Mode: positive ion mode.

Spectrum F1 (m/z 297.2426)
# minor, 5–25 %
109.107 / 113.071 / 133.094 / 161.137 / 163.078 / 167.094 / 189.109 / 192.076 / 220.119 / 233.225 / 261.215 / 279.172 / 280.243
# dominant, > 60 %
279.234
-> Ion formula probably C18H33O3+. Some main peaks are unassigned, so the spectrum may be mixed. It comes off at 4.9 min.

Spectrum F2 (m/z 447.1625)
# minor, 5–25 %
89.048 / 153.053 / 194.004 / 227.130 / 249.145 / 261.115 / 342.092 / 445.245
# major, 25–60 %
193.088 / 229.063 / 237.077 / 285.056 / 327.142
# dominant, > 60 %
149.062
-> Ion formula C23H27O9+; adduct and structure open. A better scan would help confirm this. Some main peaks are unassigned, so the spectrum may be mixed. It comes off at 4.6 min.

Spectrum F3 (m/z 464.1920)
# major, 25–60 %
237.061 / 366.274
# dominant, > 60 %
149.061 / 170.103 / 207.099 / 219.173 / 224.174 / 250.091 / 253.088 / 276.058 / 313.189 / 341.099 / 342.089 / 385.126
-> Ion formula probably C23H30NO9+. A better scan would help confirm this. Some main peaks are unassigned, so the spectrum may be mixed. It comes off at 4.6 min.

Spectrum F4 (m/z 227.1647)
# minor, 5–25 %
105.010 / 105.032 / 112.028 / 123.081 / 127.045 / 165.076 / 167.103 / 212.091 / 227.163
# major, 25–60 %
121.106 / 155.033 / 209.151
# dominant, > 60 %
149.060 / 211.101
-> Ion formula probably C13H23O3+. A better scan would help confirm this. Some main peaks are unassigned, so the spectrum may be mixed. It comes off at 4.8 min.

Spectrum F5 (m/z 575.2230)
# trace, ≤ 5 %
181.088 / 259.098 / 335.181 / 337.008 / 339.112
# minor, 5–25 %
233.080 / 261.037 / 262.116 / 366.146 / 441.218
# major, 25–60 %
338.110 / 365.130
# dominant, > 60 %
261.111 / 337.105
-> Ion formula probably C31H36NaO9+. Estimated probability 0.60. It comes off at 4.5 min.
Peaks:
  259.098 C15H15O4+

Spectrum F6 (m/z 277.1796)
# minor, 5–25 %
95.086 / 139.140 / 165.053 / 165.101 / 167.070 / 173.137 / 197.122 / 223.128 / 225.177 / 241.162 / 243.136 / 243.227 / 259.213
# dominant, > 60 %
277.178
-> Ion formula probably C15H26NaO3+. A better scan would help confirm this. It comes off at 4.8 min.

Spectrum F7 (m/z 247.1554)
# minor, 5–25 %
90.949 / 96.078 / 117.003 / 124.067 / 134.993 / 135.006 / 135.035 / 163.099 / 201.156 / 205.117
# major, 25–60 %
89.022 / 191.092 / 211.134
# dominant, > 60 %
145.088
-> Likely formula C12H22O5 ([M+H]+, ion C12H23O5+). A better scan would help confirm this. Estimated probability 0.91. It comes off at 4.8 min.
Structure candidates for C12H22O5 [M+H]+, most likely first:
  dibutyl (s)-malate, CCCCOC(=O)CC(O)C(=O)OCCCC 0.17
  butyl 2-(2-butoxy-2-oxoethoxy)acetate, CCCCOC(=O)COCC(=O)OCCCC 0.05
  other 0.78
Peaks:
  89.022 C3H5O3+
  145.088 C7H13O3+
  191.092 C8H15O5+
  211.134 C12H19O3+

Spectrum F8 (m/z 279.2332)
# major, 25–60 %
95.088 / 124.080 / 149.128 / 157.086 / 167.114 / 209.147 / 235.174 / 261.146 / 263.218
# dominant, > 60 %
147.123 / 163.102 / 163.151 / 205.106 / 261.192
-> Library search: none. No formula scored well. It comes off at 4.9 min.

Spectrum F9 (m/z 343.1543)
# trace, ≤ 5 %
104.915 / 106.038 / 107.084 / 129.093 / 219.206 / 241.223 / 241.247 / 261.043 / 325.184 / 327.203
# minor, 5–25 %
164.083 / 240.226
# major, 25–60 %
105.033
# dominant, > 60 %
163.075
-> Likely Di(propylene glycol) dibenzoate, CC(COCC(C)OC(=O)c1ccccc1)OC(=O)c1ccccc1 (C20H22O5, [M+H]+). A better scan would help confirm this. Estimated probability 0.76. It comes off at 4.9 min.
Structure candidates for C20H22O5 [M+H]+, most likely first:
  Di(propylene glycol) dibenzoate, CC(COCC(C)OC(=O)c1ccccc1)OC(=O)c1ccccc1 0.76
  2-(2-benzoyloxypropoxy)propyl benzoate, CC(COC(=O)c1ccccc1)OCC(C)OC(=O)c1ccccc1 0.06
  other 0.18
Peaks:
  105.033 C7H5O+ benzoyl
  163.075 C10H11O2+

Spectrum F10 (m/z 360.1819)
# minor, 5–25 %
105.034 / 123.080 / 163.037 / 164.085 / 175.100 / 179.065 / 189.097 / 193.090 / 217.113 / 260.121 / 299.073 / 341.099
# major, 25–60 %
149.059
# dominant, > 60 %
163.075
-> Ion formula probably C20H26NO5+. Estimated probability 0.62. It comes off at 4.5 min.
Peaks:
  105.034 C7H5O+
  123.080 C8H11O+
  149.059 C9H9O2+
  163.075 C10H11O2+

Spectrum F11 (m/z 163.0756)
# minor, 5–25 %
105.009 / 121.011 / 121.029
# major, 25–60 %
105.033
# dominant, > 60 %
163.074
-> Likely formula C10H10O2 ([M+H]+, ion C10H11O2+). Estimated probability 0.86. It comes off at 4.7 min.
Structure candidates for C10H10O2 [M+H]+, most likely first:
  Allyl benzoate, C=CCOC(=O)c1ccccc1 0.35
  2-hydroxy-5-[(E)-prop-1-enyl]cyclohepta-2,4,6-trien-1-one, CC=Cc1ccc(O)c(=O)cc1 0.11
  1-(7-methoxycyclohepta-1,3,4,6-tetraen-1-yl)ethanone, COC1=CC=C=CC=C1C(C)=O 0.08
  other 0.46
Peaks:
  105.033 C7H5O+
  121.029 C7H5O2+
  163.074 precursor

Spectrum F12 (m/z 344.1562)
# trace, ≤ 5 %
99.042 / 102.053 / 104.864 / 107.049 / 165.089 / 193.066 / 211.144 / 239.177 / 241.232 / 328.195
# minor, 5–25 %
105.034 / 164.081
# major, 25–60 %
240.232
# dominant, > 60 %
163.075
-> Ion formula probably C20H23O5+. What was isolated is the M+1 isotope of that ion. Estimated probability 0.69. It comes off at 4.7 min.

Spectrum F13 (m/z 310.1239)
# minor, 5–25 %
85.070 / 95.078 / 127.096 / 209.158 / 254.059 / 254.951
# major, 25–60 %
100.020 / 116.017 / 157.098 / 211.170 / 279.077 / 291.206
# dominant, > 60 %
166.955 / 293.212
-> Ion formula probably C12H25NO4PS+. A better scan would help confirm this. Some main peaks are unassigned, so the spectrum may be mixed. It comes off at 4.5 min.

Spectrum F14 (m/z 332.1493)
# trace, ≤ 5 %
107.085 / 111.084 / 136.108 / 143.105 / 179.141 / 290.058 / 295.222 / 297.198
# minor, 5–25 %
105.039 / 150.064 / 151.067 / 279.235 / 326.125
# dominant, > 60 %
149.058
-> Ion formula probably C18H22NO5+. Estimated probability 0.58. It comes off at 4.9 min.
Peaks:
  149.058 C9H9O2+

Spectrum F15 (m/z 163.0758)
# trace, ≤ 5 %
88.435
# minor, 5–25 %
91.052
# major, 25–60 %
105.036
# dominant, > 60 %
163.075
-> Ion formula C10H11O2+; adduct and structure open. A better scan would help confirm this. It comes off at 4.5 min.

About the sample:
Organism: Homo sapiens
MS platform: maXis
Study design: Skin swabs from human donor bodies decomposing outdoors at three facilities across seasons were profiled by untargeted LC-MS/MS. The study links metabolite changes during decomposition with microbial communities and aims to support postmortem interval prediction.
Run details: extract: 80% methanol; material: skin swab; clinical group: deceased; treatment: decomposition of donor body outdoors; method: reverse phase C18, positive ESI, maXis II
Project: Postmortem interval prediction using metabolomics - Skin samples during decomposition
